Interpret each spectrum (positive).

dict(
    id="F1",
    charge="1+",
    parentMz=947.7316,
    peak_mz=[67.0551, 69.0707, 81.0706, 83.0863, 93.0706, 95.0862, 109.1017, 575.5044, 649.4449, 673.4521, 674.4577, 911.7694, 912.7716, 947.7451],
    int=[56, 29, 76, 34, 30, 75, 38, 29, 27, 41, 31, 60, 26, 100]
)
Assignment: Tentative composition C58H100NaO8+. This ion alone may not settle the call. RT 16.1 min.

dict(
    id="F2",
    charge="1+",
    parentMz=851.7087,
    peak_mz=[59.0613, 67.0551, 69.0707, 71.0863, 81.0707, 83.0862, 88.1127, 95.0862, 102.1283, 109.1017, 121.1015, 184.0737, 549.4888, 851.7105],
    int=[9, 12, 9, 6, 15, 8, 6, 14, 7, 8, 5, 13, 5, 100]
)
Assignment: Small ions: 109.1017 C8H13+, 102.1283 C6H16N+, 95.0862 C7H11+, 83.0862 C6H11+, 81.0707 C6H9+, 69.0707 C5H9+, 67.0551 C5H7+, 59.0613 C2H7N2+. RT 16.1 min.

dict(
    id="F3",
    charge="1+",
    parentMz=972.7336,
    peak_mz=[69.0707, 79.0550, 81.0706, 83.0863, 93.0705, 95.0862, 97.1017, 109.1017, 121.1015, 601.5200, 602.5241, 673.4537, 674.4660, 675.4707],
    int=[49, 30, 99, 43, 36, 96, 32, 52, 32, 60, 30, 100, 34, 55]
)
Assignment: Tentative composition C60H103KNO6+. This ion alone may not settle the call. RT 16.1 min.

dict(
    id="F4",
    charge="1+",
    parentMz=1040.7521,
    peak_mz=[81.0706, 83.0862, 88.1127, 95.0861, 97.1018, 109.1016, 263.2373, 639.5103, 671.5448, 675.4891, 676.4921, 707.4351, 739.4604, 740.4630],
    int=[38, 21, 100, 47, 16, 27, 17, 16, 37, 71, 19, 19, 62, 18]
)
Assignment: Small ions: 109.1016 C8H13+, 97.1018 C7H13+, 95.0861 C7H11+, 88.1127 C5H14N+, 83.0862 C6H11+, 81.0706 C6H9+. RT 16.1 min.

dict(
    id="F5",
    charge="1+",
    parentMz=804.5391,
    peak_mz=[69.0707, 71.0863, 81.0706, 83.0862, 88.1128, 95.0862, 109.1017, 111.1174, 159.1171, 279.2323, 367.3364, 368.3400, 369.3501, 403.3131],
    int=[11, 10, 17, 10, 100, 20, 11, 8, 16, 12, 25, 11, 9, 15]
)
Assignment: Small ions: 159.1171 C12H15+, 109.1017 C8H13+, 95.0862 C7H11+, 88.1128 C5H14N+, 83.0862 C6H11+, 81.0706 C6H9+, 71.0863 C5H11+, 69.0707 C5H9+. RT 16.1 min.

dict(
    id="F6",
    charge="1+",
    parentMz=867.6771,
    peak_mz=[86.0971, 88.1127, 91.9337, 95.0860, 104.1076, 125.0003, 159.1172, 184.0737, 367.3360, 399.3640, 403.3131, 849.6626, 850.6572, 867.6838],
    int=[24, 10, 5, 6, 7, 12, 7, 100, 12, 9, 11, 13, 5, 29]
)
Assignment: Small ions: 159.1172 C12H15+, 104.1076 C5H14NO+, 95.0860 C7H11+, 88.1127 C5H14N+, 86.0971 C5H12N+. RT 16.2 min.

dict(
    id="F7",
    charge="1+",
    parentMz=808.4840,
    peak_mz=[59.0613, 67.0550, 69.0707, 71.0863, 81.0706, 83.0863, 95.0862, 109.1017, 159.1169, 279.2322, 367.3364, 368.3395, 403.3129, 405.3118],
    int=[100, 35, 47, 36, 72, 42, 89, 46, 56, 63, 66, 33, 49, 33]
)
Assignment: Small ions: 109.1017 C8H13+, 95.0862 C7H11+, 83.0863 C6H11+, 81.0706 C6H9+, 71.0863 C5H11+, 69.0707 C5H9+, 67.0550 C5H7+, 59.0613 C2H7N2+. RT 16.2 min.

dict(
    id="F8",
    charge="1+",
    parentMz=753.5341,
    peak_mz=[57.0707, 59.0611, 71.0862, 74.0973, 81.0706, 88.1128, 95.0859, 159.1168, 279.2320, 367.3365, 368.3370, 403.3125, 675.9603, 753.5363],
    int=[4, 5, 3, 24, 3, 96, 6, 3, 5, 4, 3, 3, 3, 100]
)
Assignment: Small ions: 95.0859 C7H11+, 88.1128 C5H14N+, 74.0973 C4H12N+. RT 16.2 min.

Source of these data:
Organism: Homo sapiens
Acquired on: Q-Exactive
Study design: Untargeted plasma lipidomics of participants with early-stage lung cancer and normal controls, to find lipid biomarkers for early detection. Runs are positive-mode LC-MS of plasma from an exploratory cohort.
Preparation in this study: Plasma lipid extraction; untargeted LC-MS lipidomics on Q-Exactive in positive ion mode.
Method: positive mode LC-MS, Q-Exactive
Clinical group: normal control
Material: plasma
Dataset: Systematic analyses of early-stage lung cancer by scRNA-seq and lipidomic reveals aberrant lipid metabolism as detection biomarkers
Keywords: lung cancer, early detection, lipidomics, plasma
